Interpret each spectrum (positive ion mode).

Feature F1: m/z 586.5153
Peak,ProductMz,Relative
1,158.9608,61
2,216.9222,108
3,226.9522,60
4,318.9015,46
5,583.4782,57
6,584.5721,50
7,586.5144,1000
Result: Best ion formula, uncertain: C36H69NNaO3+. Another ion of the same compound would help confirm this. RT 9.4 min.

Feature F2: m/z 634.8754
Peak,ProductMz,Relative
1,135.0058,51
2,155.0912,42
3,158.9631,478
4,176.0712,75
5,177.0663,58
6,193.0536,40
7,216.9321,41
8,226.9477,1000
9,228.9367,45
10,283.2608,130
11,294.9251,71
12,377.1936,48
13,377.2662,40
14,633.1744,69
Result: Likely inorganic or metal-containing ion. RT 9.7 min.

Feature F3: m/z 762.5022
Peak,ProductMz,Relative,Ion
1,120.9679,494,C2H2O4P+
2,158.9615,168,
3,164.0103,716,
4,216.9209,360,
5,218.9201,268,
6,223.0628,144,
7,226.9503,1000,
8,313.2688,237,
9,599.5056,241,C39H67O4+ (C2H7NNaO4P lost)
10,621.4846,594,
11,622.4817,283,
12,623.5032,338,
13,624.5007,173,C40H66NO4+ (CH8NaO4P lost)
14,719.4617,277,C39H69NaO8P+ (C2H5N lost)
Result: Best ion formula, uncertain: C41H74NNaO8P+. Likely class: Glycerophospholipids. RT 9.7 min.

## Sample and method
Source given for the study: animalia
Mass spectrometer: maXis
Preparation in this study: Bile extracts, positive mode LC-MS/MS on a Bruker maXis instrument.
Method: positive mode LC-MS/MS, maXis
Material: bile
Title: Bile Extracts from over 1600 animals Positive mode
